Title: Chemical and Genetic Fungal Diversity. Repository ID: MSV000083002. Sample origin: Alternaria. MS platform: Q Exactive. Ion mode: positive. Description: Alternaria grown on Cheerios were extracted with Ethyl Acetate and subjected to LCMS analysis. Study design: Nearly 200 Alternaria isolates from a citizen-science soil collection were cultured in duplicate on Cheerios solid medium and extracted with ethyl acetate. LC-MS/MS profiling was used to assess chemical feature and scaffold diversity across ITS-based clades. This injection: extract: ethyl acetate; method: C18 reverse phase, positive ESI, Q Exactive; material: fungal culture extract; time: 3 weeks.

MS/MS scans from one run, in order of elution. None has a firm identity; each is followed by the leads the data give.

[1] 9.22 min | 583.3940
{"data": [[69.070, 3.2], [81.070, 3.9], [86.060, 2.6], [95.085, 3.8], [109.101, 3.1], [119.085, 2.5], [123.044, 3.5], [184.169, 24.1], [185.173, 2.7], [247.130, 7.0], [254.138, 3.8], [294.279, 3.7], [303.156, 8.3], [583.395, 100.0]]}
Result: Tentative composition C34H56NaO6+. Another ion of the same compound would help confirm this.

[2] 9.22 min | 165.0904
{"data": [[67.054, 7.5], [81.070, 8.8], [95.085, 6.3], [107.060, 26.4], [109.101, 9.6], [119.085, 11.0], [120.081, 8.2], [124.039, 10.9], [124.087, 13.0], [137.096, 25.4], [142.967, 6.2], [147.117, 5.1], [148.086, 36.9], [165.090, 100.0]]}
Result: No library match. No confident formula. Neutral losses: CO to 137.096, CH2O2 to 119.085. Fragments with one fitting formula: 148.086 C8H10N3+, 137.096 C9H13O+, 124.087 C6H10N3+, 120.081 C8H10N+, 119.085 C9H11+, 109.101 C8H13+, 107.060 C6H7N2+, 95.085 C7H11+, 81.070 C6H9+, 67.054 C5H7+. Often a marker: 120.081 (phenylalanine immonium); isomers are possible.

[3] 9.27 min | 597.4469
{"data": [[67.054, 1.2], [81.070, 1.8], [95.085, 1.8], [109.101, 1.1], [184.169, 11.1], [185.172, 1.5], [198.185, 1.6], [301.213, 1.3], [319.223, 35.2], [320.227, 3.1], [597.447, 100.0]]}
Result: Tentative composition C36H62NaO5+.
Fragment ions: m/z 81.070 C6H9+; m/z 95.085 C7H11+; m/z 319.223 C18H32NaO3+; m/z 597.447 C36H62NaO5+ precursor
Ranked candidates for C36H62O5 [M+Na]+: 0.09 CCC=CCC=CCC(O)CCCCCCCCC(=O)OC(CC=CCC=CCC)CCCCCCCCC(=O)O; 0.07 CCCCCC1OC1CC=CCCCCCCCC(=O)OC(=O)CCCCCCCC=CCC1OC1CCCCC (in silico); 0.03 CCC=CCCC(O)CC=CCCCCCCCC(=O)OC(CC=CCCCCCCCC(=O)O)CCC=CCC; 0.81 not listed

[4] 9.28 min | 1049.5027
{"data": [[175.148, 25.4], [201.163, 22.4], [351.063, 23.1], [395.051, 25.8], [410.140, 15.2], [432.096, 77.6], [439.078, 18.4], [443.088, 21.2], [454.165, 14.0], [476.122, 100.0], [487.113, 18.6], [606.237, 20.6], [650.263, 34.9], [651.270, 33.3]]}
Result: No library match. No confident formula.

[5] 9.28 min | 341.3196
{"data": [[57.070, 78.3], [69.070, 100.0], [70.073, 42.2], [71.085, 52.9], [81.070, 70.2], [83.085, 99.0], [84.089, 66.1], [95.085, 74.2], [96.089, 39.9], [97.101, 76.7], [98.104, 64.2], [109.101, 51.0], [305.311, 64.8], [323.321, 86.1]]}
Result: Ion formula C25H41+; adduct and structure open. A better scan would help confirm this.
Fragment ions: m/z 57.070 C4H9+; m/z 69.070 C5H9+; m/z 71.085 C5H11+; m/z 81.070 C6H9+; m/z 83.085 C6H11+; m/z 95.085 C7H11+; m/z 97.101 C7H13+; m/z 109.101 C8H13+

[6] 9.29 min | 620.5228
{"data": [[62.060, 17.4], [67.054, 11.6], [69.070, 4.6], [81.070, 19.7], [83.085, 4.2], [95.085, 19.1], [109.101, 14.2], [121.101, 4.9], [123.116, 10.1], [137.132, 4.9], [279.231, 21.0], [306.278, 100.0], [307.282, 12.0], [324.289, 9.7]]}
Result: Tentative composition C38H70NO5+.
Fragment ions: m/z 62.060 C2H8NO+; m/z 67.054 C5H7+; m/z 69.070 C5H9+; m/z 81.070 C6H9+; m/z 83.085 C6H11+; m/z 95.085 C7H11+; m/z 109.101 C8H13+; m/z 123.116 C9H15+; m/z 137.132 C10H17+; m/z 279.231 C18H31O2+; m/z 306.278 C20H36NO+; m/z 324.289 C20H38NO2+

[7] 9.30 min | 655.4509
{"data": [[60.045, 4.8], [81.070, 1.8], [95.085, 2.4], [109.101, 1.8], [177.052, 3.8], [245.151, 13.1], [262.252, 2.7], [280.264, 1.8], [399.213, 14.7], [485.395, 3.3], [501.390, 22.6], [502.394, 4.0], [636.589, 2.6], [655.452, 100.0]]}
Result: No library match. No confident formula. Fragments with one fitting formula: 109.101 C8H13+, 95.085 C7H11+, 81.070 C6H9+, 60.045 C2H6NO+.

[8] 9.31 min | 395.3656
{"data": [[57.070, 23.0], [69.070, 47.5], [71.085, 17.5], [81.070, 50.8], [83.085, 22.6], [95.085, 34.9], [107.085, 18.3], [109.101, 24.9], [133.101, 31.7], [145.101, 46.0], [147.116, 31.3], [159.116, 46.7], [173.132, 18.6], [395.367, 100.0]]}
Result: C29H47+; most likely C29H50O2 as [M+H-2H2O]+. No structure assigned.
Fragment ions: m/z 57.070 C4H9+; m/z 69.070 C5H9+; m/z 71.085 C5H11+; m/z 81.070 C6H9+; m/z 83.085 C6H11+; m/z 95.085 C7H11+; m/z 107.085 C8H11+; m/z 109.101 C8H13+; m/z 133.101 C10H13+; m/z 145.101 C11H13+; m/z 147.116 C11H15+; m/z 159.116 C12H15+; m/z 173.132 C13H17+; m/z 395.367 C29H47+ precursor
